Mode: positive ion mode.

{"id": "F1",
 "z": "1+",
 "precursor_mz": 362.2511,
 "ions": [[81.0700,5791,"C6H9+"],[93.0699,5005,"C7H9+"],[95.0855,10000,"C7H11+"],[99.0804,3469,"C6H11O+"],[107.0854,4607,"C8H11+"],[109.1012,7773,"C8H13+"],[113.0961,3706,"C7H13O+"],[119.0854,3948,"C9H11+"],[121.1011,8115],[125.0960,5029],[127.1117,4377,"C8H15O+"],[133.1012,3464,"C10H13+"],[137.0961,4055,"C9H13O+"],[147.1167,3916,"C11H15+"],[155.1066,6143,"C9H15O2+"],[173.1172,4333,"C9H17O3+"],[189.1119,5669,"C9H17O4+"],[247.0936,4045]]}
Interpretation: Ion C18H36NO6+, likely [M+NH4]+ of C18H32O6; structure open. This scan alone may not settle the call. Elutes at 221 s.

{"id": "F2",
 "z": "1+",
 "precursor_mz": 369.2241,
 "ions": [[55.0547,4868,"C4H7+"],[67.0546,3508,"C5H7+"],[69.0701,3635,"C5H9+"],[79.0544,7158,"C6H7+"],[81.0700,5732,"C6H9+"],[93.0699,4829,"C7H9+"],[95.0855,6504,"C7H11+"],[97.0648,3606,"C6H9O+"],[97.1012,7319,"C7H13+"],[99.0441,4084,"C5H7O2+"],[99.0804,4163,"C6H11O+"],[107.0855,8350,"C8H11+"],[109.1011,4775,"C8H13+"],[121.1011,3777],[125.0961,10000],[163.1117,4946,"C11H15O+"],[227.1278,6436,"C12H19O4+"],[369.2256,5366,"C20H33O6+ precursor"]]}
Interpretation: Best ion formula, uncertain: C20H33O6+. This ion alone may not settle the call. Elutes at 221 s.

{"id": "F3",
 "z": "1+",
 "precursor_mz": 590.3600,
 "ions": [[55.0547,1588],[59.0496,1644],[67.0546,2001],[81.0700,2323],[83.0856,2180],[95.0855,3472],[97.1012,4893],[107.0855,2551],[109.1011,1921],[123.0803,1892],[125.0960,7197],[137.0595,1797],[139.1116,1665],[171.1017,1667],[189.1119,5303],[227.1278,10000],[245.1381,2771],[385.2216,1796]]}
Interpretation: Low-mass fragments fit 109.1011 C8H13+, 107.0855 C8H11+, 97.1012 C7H13+, 95.0855 C7H11+, 83.0856 C6H11+, 81.0700 C6H9+, 67.0546 C5H7+, 59.0496 C3H7O+, 55.0547 C4H7+. No formula scored well. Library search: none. Elutes at 222 s.

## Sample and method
Source: Homo sapiens
Acquired on: Q Exactive
Sample metadata: material: arm skin swab; extract: ethanol-water (9:1); method: C18 reverse phase, positive ESI, Q Exactive; time: day 6
Tags: SEED, untargeted metabolomics, fecal
Repository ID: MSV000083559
